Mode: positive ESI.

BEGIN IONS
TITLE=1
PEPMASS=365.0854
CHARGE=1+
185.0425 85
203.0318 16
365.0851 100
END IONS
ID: Fragment formulas: 203.0318 C9H8NaO4+, 185.0425 C6H10NaO5+. [M+Na]+ of C15H18O9; a weak lead is Caffeic acid hexoside, O=C(C=Cc1ccc(O)c(O)c1)OC1OC(CO)C(O)C(O)C1O or something close to it. tR 1.3 min.
Structure candidates for C15H18O9 [M+Na]+, most likely first: 0.28 Caffeic acid hexoside, O=C(C=Cc1ccc(O)c(O)c1)OC1OC(CO)C(O)C(O)C1O; 0.06 Caffeic acid 3-glucoside, O=C(O)C=Cc1ccc(O)c(OC2OC(CO)C(O)C(O)C2O)c1; 0.06 Glucocaffeic acid, O=C(O)C=Cc1ccc(OC2OC(CO)C(O)C(O)C2O)c(O)c1; 0.05 O=C(O)C(=Cc1ccc(O)cc1)OC1OC(CO)C(O)C(O)C1O; 0.55 something else

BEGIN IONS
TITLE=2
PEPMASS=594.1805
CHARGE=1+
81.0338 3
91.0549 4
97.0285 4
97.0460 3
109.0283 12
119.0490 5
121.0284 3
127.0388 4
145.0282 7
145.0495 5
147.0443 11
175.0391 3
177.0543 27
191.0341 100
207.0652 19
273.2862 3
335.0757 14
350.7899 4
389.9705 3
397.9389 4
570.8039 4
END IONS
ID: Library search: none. Ranked ion formulas (unconfirmed): C31H32NO9S+ (80% of fragment height); C22H32N3O16+ (84% of fragment height); C27H32NO14+ (80% of fragment height). tR 2.5 min.

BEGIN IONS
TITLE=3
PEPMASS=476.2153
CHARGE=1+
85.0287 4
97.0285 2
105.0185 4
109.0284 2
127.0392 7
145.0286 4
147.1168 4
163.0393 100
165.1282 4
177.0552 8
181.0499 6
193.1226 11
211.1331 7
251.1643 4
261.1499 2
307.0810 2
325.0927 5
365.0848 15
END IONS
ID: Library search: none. Ranked ion formulas (unconfirmed): C21H34NO11+ (85% of fragment height). Fragments with one fitting formula: 127.0392 C6H7O3+. tR 2.6 min.

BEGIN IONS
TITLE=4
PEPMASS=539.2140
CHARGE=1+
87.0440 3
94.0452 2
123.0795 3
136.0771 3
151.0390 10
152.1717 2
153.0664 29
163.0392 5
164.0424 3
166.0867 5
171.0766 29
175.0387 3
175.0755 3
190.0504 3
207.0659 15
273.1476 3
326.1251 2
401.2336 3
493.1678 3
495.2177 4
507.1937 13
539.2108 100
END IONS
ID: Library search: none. Formula: undetermined. Fragments with one fitting formula: 171.0766 C7H11N2O3+, 87.0440 C4H7O2+. tR 2.7 min.

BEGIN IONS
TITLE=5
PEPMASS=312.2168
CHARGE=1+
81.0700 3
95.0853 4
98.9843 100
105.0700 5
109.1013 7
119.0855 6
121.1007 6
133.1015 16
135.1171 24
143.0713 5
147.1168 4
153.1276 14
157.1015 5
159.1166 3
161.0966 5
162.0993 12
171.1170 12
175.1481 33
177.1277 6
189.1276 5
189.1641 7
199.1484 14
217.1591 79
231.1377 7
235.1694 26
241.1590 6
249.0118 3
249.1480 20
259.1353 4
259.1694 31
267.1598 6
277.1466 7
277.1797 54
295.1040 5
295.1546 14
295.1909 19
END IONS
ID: Assigned ions: 277.1797 C17H25O3+, 259.1694 C17H23O2+, 217.1591 C15H21O+, 175.1481 C13H19+. Ion C17H30NO4+, likely [M+NH4]+ of C17H26O4; structure open. tR 3.0 min.

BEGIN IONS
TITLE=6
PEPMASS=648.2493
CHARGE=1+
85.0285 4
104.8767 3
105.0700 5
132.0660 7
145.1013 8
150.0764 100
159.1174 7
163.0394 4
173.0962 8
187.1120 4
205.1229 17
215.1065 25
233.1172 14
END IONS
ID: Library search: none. Ranked ion formulas (unconfirmed): C28H42NO16+ (96% of fragment height). Top candidate: [M+NH4]+ of C28H38O16. If C28H42NO16+: peaks explained: 215.1065 C14H15O2+, 150.0764 C5H12NO4+. tR 3.1 min.

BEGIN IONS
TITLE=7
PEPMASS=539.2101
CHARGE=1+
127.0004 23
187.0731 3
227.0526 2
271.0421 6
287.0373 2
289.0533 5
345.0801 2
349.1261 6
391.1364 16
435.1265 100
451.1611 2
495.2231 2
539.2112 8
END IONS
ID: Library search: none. Ranked ion formulas (unconfirmed): C24H36NaO12+ (94% of fragment height). Top candidate: [M+Na]+ of C24H36O12. If C24H36NaO12+: fragment formulas: 435.1265 C19H24NaO10+, 391.1364 C18H24NaO8+, 349.1261 C16H22NaO7+, 289.0533 C9H14NaO9+, 271.0421 C9H12NaO8+, 127.0004 C3H4NaO4+. tR 3.4 min.

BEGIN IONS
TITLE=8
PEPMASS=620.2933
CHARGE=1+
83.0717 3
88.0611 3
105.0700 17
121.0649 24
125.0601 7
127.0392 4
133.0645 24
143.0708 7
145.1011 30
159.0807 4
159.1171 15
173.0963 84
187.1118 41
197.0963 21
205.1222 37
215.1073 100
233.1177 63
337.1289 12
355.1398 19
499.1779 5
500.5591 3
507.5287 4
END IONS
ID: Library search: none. Ranked ion formulas (unconfirmed): C28H46NO14+ (93% of fragment height). Top candidate: [M+NH4]+ of C28H42O14. If C28H46NO14+: peaks explained: 233.1177 C14H17O3+, 215.1073 C14H15O2+, 173.0963 C12H13O+. tR 3.5 min.

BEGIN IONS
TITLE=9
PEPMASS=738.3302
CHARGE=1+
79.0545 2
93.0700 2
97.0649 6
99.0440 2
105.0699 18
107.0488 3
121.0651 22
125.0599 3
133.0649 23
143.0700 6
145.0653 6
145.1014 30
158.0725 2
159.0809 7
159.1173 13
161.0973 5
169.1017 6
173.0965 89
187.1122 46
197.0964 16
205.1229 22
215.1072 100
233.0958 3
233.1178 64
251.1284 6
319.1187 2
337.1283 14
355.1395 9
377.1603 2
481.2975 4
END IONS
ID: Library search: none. Ranked ion formulas (unconfirmed): C43H48NO10+ (98% of fragment height). Fragments with one fitting formula: 169.1017 C13H13+, 159.1173 C12H15+, 145.1014 C11H13+, 121.0651 C8H9O+, 105.0699 C8H9+, 97.0649 C6H9O+. tR 3.7 min.

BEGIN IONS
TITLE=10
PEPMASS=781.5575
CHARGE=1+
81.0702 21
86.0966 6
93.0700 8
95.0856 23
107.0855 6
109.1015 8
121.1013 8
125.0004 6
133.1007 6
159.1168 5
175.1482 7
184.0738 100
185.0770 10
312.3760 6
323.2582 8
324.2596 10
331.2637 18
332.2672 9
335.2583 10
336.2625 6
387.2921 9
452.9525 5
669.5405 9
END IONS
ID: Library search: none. Formula: undetermined. Fragments with one fitting formula: 133.1007 C10H13+, 121.1013 C9H13+, 109.1015 C8H13+, 107.0855 C8H11+, 95.0856 C7H11+, 93.0700 C7H9+, 86.0966 C5H12N+, 81.0702 C6H9+. tR 6.2 min.

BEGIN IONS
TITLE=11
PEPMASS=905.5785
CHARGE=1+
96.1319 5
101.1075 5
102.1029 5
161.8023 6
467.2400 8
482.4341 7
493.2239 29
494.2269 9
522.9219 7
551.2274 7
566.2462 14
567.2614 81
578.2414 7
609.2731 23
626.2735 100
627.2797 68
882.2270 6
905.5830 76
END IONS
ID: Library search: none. Formula: undetermined. Fragments with one fitting formula: 102.1029 C4H12N3+, 101.1075 C5H13N2+. tR 6.8 min.

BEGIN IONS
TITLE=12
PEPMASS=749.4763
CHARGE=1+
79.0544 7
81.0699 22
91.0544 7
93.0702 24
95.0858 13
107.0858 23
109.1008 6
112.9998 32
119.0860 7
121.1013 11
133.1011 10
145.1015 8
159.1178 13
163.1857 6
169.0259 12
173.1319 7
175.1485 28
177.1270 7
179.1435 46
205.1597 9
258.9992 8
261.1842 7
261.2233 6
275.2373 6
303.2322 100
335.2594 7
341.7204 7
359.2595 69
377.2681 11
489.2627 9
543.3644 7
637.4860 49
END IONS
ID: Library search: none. Ranked ion formulas (unconfirmed): C42H70O9P+ (100% of fragment height). Fragments with one fitting formula: 159.1178 C12H15+, 145.1015 C11H13+, 133.1011 C10H13+, 121.1013 C9H13+, 107.0858 C8H11+, 95.0858 C7H11+, 93.0702 C7H9+, 81.0699 C6H9+. tR 7.2 min.

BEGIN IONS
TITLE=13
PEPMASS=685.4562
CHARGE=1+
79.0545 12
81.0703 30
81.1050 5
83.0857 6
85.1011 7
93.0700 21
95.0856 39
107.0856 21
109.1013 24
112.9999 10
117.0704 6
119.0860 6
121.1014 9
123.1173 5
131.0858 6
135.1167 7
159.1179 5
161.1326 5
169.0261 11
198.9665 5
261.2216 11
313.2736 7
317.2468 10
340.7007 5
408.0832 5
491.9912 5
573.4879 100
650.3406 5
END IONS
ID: Assigned ions: 109.1013 C8H13+, 95.0856 C7H11+, 81.0703 C6H9+. Tentative composition C36H66N2O8P+. tR 7.6 min.

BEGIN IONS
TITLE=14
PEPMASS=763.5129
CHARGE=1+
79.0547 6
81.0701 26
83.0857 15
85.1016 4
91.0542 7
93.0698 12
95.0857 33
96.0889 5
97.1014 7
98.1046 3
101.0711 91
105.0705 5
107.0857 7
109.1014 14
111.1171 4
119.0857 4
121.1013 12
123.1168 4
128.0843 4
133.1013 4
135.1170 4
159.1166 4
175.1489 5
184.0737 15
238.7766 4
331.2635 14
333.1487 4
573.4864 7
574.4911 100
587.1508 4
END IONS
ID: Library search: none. Formula: undetermined. Fragments with one fitting formula: 121.1013 C9H13+, 109.1014 C8H13+, 101.0711 C4H9N2O+, 97.1014 C7H13+, 95.0857 C7H11+, 93.0698 C7H9+, 83.0857 C6H11+, 81.0701 C6H9+. tR 7.7 min.

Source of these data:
Source: Cucumis melo
Acquired on: Q Exactive
Sample: treatment: Pseudomonas 1606 and 3610 together; material: leaf 3
Study: bacterized plants
Keywords: Bacterized plants
